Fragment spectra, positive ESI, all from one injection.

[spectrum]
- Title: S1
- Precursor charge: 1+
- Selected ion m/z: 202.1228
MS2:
	174.092  411 <C11H12NO+ (loss of C2H4)>
	175.095  34
	202.123  999 <C13H16NO+ (precursor)>
Interpretation: [M+H]+ of C13H15NO; best candidate, uncertain: 6-ethoxy-2,4-dimethylquinoline, CCOc1ccc2nc(C)cc(C)c2c1. Retention 409 s.
Structure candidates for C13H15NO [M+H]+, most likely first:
  6-ethoxy-2,4-dimethylquinoline, CCOc1ccc2nc(C)cc(C)c2c1, p=0.66
  something else, p=0.34

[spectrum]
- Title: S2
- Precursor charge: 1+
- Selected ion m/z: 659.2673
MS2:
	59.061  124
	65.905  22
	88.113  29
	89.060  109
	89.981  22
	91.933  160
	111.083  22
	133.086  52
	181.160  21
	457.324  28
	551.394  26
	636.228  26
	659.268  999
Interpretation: Ion formula probably C33H50KO7P2+. Another ion of the same compound would help confirm this. Retention 414 s.

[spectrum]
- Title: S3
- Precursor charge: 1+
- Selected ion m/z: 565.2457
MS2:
	57.071  300 <C4H9+>
	91.931  309
	159.081  70 <C11H11O+>
	215.144  176 <C15H19O+>
	223.052  999
	241.062  151 <C11H14O4P+>
	243.175  73 <C17H23O+>
	271.206  200 <C19H27O+>
	279.115  403
	335.178  201
	453.123  234 <C21H27O7P2+>
	509.187  556 <C25H35O7P2+ (loss of C4H8)>
	510.187  55
	565.249  445 <C29H43O7P2+ (precursor)>
Interpretation: Ion formula probably C29H43O7P2+. Retention 406 s.

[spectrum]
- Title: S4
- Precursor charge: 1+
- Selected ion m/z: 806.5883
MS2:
	59.061  54
	86.097  205 <C5H12N+>
	91.929  48
	125.000  108 <C2H6O4P+>
	184.074  999 <C5H15NO4P+>
Interpretation: Tentatively the lipid PC 35:1;O2 (C43H84NO10P, [M+H]+). Retention 412 s.

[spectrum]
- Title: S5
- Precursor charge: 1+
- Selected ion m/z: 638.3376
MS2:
	57.071  257 <C4H9+>
	159.081  91 <C11H11O+>
	215.143  125 <C15H19O+>
	223.052  785 <C11H12O3P+>
	241.063  122 <C11H14O4P+>
	271.206  168 <C19H27O+>
	279.115  347
	335.178  155
	453.123  313 <C21H27O7P2+>
	509.187  559 <C25H35O7P2+>
	510.189  132
	565.249  256 <C29H43O7P2+ (loss of C4H11N)>
	621.312  999 <C33H51O7P2+ (loss of NH3)>
	622.316  267
Interpretation: [M+NH4]+ of C33H50O7P2; best candidate, uncertain: CC(C)(C)c1ccc(OP2OCC3(CO2)COP(=O)(Oc2ccc(C(C)(C)C)cc2C(C)(C)C)OC3)c(C(C)(C)C)c1. Retention 411 s.
Structure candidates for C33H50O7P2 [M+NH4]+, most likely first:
  CC(C)(C)c1ccc(OP2OCC3(CO2)COP(=O)(Oc2ccc(C(C)(C)C)cc2C(C)(C)C)OC3)c(C(C)(C)C)c1, p=0.55
  something else, p=0.45

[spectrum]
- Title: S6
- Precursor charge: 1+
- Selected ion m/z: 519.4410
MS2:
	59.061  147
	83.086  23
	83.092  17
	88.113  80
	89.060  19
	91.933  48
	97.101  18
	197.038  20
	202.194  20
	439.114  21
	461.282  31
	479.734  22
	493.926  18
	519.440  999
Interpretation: Ion formula probably C31H60NaO4+. Another ion of the same compound would help confirm this. Retention 410 s.

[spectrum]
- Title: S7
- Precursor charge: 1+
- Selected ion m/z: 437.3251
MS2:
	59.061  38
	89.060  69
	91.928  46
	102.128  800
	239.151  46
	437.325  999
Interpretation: Fragments with one fitting formula: 102.128 C6H16N+, 89.060 C4H9O2+. Retention 439 s.

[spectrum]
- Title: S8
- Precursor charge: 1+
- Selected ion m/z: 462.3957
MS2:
	59.061  689
	69.071  127 <C5H9+>
	83.086  56 <C6H11+>
	88.113  264 <C5H14N+>
	91.933  117
	137.060  98 <C8H9O2+>
	138.092  96 <C8H12NO+>
	139.076  166 <C8H11O2+>
	154.087  425 <C8H12NO2+>
	180.102  183 <C10H14NO2+>
	182.082  180 <C9H12NO3+>
	444.385  999 <C29H50NO2+ (loss of H2O)>
	445.386  310
	462.396  593 <C29H52NO3+ (precursor)>
Interpretation: Ion formula probably C29H52NO3+. This scan alone may not settle the call. Retention 434 s.

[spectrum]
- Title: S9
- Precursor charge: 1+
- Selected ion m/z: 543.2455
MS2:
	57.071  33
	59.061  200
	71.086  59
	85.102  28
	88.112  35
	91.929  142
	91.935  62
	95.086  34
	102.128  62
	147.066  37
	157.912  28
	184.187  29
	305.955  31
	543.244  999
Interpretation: Fragments with one fitting formula: 102.128 C6H16N+, 95.086 C7H11+, 88.112 C5H14N+, 85.102 C6H13+, 71.086 C5H11+, 59.061 C2H7N2+, 57.071 C4H9+. Retention 410 s.

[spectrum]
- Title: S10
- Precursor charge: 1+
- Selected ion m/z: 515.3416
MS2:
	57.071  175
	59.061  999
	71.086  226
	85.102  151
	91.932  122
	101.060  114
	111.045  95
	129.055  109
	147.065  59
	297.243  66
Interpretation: Fragments with one fitting formula: 85.102 C6H13+, 71.086 C5H11+, 59.061 C2H7N2+, 57.071 C4H9+. Retention 428 s.

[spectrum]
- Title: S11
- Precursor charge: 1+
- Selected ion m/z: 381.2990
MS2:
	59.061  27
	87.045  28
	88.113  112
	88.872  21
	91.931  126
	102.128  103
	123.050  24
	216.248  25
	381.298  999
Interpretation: Ion formula probably C21H42NaO4+. Another ion of the same compound would help confirm this. Retention 419 s.

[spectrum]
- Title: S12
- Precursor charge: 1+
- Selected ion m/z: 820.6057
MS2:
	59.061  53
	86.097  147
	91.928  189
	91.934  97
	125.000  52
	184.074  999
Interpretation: Fragments with one fitting formula: 86.097 C5H12N+, 59.061 C2H7N2+. Retention 414 s.

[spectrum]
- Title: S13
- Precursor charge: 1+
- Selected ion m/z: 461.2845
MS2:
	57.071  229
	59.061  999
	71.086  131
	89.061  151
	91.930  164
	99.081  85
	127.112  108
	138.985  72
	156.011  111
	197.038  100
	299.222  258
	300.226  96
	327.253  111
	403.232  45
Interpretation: Ion formula probably C25H42NaO6+. The call may need more than this one scan. Much of the strong signal is not assigned to this ion. Retention 414 s.

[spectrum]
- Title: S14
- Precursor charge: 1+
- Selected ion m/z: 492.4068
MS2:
	59.061  229
	88.113  76 <C5H14N+>
	91.931  137
	102.128  999 <C6H16N+>
Interpretation: Ion formula probably C30H54NO4+. Retention 423 s.

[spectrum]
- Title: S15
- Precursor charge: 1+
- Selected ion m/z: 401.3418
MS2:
	59.061  71
	69.071  39 <C5H9+>
	71.086  54 <C5H11+>
	81.071  162 <C6H9+>
	91.933  58
	95.086  176 <C7H11+>
	109.102  49 <C8H13+>
	175.113  65 <C12H15O+>
	383.331  61 <C27H43O+ (loss of H2O)>
	401.343  999 <C27H45O2+ (precursor)>
Interpretation: [M+H]+ of C27H44O2; best candidate, uncertain: 7-Oxocholesterol, CC(C)CCCC(C)C1CCC2C3C(=O)C=C4CC(O)CCC4(C)C3CCC12C. Class: Steroids and steroid derivatives. Retention 416 s.
Structure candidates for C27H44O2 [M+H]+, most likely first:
  7-Oxocholesterol, CC(C)CCCC(C)C1CCC2C3C(=O)C=C4CC(O)CCC4(C)C3CCC12C, p=0.63
  7-Dehydrocholesterol 5,6-oxide, CC(C)CCCC(C)C1CCC2C3=CC4OC45CC(O)CCC5(C)C3CCC21C, p=0.07
  CC(C)CCCC(C)C1CCC2C3C(C=O)=C4CC(O)CCC4(C)C3CCC12C, p=0.05
  CC(C)CCCC(C)C1CCC2C3CCC45OC4C(=O)CCC5(C)C3CCC12C, p=0.05
  something else, p=0.20

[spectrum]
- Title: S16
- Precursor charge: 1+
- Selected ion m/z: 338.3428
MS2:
	55.055  32 <C4H7+>
	57.071  43 <C4H9+>
	59.061  91
	69.070  73 <C5H9+>
	71.086  33 <C5H11+>
	83.086  123 <C6H11+>
	88.076  91 <C4H10NO+>
	91.931  79
	95.086  45 <C7H11+>
	97.102  34 <C7H13+>
	103.076  39
	256.264  697 <C16H34NO+ (loss of C6H10)>
	257.267  103
	338.342  999 <C22H44NO+ (precursor)>
Interpretation: [M+H]+ of C22H43NO; a weak lead is N-cyclohexylhexadecanamide, CCCCCCCCCCCCCCCC(=O)NC1CCCCC1 or something close to it. Class: Fatty Acyls. Retention 438 s.
Structure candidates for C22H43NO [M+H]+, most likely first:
  N-cyclohexylhexadecanamide, CCCCCCCCCCCCCCCC(=O)NC1CCCCC1, p=0.69
  something else, p=0.31

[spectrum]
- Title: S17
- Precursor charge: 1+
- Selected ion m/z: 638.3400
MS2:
	57.071  183 <C4H9+>
	59.061  210
	91.928  64
	91.933  85
	147.117  306 <C11H15+>
	194.172  41
	223.053  284 <C11H12O3P+>
	314.722  42
	321.029  197 <C11H15O7P2+>
	352.217  44 <C16H36NO3P2+>
	377.093  207 <C15H23O7P2+>
	582.208  43
	621.312  999 <C33H51O7P2+ (loss of NH3)>
	622.317  218
Interpretation: Ion C33H54NO7P2+, likely [M+NH4]+ of C33H50O7P2; structure open. This scan alone may not settle the call. Retention 431 s.
Structure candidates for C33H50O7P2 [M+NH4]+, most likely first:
  CC(C)(C)c1ccc(OP2OCC3(CO2)COP(=O)(Oc2ccc(C(C)(C)C)cc2C(C)(C)C)OC3)c(C(C)(C)C)c1, p=0.39
  something else, p=0.61

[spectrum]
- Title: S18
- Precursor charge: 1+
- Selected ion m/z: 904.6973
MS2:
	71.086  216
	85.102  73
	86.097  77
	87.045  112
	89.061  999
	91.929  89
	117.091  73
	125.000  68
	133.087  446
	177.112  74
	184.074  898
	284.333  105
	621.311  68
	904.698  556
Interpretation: Fragments with one fitting formula: 89.061 C4H9O2+, 87.045 C4H7O2+, 86.097 C5H12N+, 85.102 C6H13+, 71.086 C5H11+. Possible markers: 89.061 (polyethylene glycol unit). Retention 410 s.

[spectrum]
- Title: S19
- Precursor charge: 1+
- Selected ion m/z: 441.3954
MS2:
	57.071  372 <C4H9+>
	59.061  999
	71.086  554 <C5H11+>
	85.102  287 <C6H13+>
	88.113  68
	91.928  101
	91.934  143
	101.060  370 <C5H9O2+>
	111.045  377 <C6H7O2+>
	129.055  446 <C6H9O3+>
	147.065  286 <C6H11O4+>
	241.179  80
	317.261  46
	410.408  48
Interpretation: Ion C27H53O4+, likely [M+H]+ of C27H52O4; structure open. Retention 423 s.
Structure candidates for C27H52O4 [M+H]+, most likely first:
  CCCCCCCCCCCCCOC(=O)CCCCC(=O)OCCCCCCCC (in silico), p=0.14
  something else, p=0.86

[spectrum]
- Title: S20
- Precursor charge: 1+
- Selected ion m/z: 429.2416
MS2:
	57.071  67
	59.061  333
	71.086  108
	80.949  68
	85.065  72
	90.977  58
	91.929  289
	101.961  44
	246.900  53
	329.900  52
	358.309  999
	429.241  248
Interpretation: Ion formula probably C24H38KO4+. This scan alone may not settle the call. Much of the strong signal is not assigned to this ion. Retention 432 s.

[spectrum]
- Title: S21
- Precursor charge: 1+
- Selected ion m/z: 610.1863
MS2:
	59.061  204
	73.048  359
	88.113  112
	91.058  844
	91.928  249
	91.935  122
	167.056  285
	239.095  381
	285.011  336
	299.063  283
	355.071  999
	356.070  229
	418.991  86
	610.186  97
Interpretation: Likely siloxane background ion. Retention 431 s.

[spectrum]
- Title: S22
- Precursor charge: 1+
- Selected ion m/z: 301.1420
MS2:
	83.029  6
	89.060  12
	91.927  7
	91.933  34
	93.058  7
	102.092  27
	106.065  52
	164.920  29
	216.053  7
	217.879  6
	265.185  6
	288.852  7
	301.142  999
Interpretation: Fragments with one fitting formula: 106.065 C7H8N+, 89.060 C4H9O2+. Possible markers: 89.060 (polyethylene glycol unit). Retention 438 s.

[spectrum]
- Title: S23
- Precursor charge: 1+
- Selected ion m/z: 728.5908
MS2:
	57.071  259 <C4H9+>
	59.061  321
	71.086  280 <C5H11+>
	85.102  140 <C6H13+>
	89.060  999
	91.929  120
	91.934  95
	133.086  419
	259.282  71
	308.304  74
	655.672  71
	697.735  79
	711.552  238
	728.588  348 <C38H82NO11+ (precursor)>
Interpretation: [M+NH4]+ of C38H78O11; a weak lead is CCCCCCCCCCCCCCCCCCOCCOCCOCCOCCOCCOCCOCCOCCOCCOCCO or something close to it. Class: Organooxygen compounds. Retention 436 s.
Structure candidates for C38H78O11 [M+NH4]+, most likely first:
  CCCCCCCCCCCCCCCCCCOCCOCCOCCOCCOCCOCCOCCOCCOCCOCCO, p=0.54
  something else, p=0.46

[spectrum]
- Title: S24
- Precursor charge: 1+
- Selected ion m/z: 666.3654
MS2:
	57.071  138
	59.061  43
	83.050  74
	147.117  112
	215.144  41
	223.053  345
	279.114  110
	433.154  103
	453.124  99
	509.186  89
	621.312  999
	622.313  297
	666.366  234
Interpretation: Mass differences fit C2H7N to 621.312. Fragments with one fitting formula: 147.117 C11H15+, 57.071 C4H9+. Retention 407 s.

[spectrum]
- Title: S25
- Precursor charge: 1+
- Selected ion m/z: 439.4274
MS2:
	58.066  91 <C3H8N+>
	59.061  81 <C2H7N2+>
	74.061  999 <C3H8NO+>
	84.082  208 <C5H10N+>
	90.977  58
	91.933  63
	102.128  454 <C6H16N+>
	103.132  61
	123.117  127 <C9H15+>
	138.128  73 <C9H16N+>
	156.139  58 <C9H18NO+>
	284.295  108 <C18H38NO+>
	439.426  688 <C27H55N2O2+ (precursor)>
Interpretation: [M+H]+ of C27H54N2O2; a weak lead is CCCCCCCCCCCCCCCCCC(=O)NC1CC(C)(C)N(O)C(C)(C)C1 or something close to it. Retention 428 s.
Structure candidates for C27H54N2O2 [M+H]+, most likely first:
  CCCCCCCCCCCCCCCCCC(=O)NC1CC(C)(C)N(O)C(C)(C)C1, p=0.57
  something else, p=0.43

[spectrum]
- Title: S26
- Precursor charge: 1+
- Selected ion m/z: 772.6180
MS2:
	57.071  117 <C4H9+>
	59.061  257
	71.086  294 <C5H11+>
	76.897  48
	85.102  94 <C6H13+>
	87.045  71 <C4H7O2+>
	89.061  999 <C4H9O2+>
	91.931  143
	133.086  324 <C6H13O3+>
	177.112  74 <C8H17O4+>
	184.074  87
	341.342  74 <C22H45O2+>
	755.583  89
	772.610  150 <C40H86NO12+ (precursor)>
Interpretation: [M+NH4]+ of C40H82O12; a weak lead is CCCCCCCCCCCCCCCCCCOCCOCCOCCOCCOCCOCCOCCOCCOCCOCCOCCO or something close to it. Class: Organooxygen compounds. Retention 428 s.
Structure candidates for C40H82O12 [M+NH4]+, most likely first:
  CCCCCCCCCCCCCCCCCCOCCOCCOCCOCCOCCOCCOCCOCCOCCOCCOCCO, p=0.63
  something else, p=0.37

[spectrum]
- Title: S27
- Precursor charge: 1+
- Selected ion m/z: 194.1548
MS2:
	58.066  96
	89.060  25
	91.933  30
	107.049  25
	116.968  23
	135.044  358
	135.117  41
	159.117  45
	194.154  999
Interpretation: Ion C12H20NO+, likely [M+H]+ of C12H19NO; structure open. Retention 427 s.

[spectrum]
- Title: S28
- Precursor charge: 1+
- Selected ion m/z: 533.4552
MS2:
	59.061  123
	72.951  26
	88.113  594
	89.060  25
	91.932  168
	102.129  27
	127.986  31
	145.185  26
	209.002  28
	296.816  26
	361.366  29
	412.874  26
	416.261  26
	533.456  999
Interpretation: Composition C32H62NaO4+; not identified further. Another ion of the same compound would help confirm this. Retention 416 s.

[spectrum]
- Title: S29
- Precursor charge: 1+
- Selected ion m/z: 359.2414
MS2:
	57.071  113 <C4H9+>
	67.055  19 <C5H7+>
	71.086  135 <C5H11+>
	81.071  75 <C6H9+>
	83.086  54 <C6H11+>
	85.102  57 <C6H13+>
	91.931  80
	95.086  83 <C7H11+>
	97.102  59 <C7H13+>
	109.101  56 <C8H13+>
	123.117  18 <C9H15+>
	267.269  46
	341.307  169
	359.241  999 <C17H36NaO6+ (precursor)>
Interpretation: Ion C17H36NaO6+, likely [M+Na]+ of C17H36O6; structure open. Another ion of the same compound would help confirm this. Retention 418 s.

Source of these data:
Organism: Homo sapiens
Acquired on: Q-Exactive
Preparation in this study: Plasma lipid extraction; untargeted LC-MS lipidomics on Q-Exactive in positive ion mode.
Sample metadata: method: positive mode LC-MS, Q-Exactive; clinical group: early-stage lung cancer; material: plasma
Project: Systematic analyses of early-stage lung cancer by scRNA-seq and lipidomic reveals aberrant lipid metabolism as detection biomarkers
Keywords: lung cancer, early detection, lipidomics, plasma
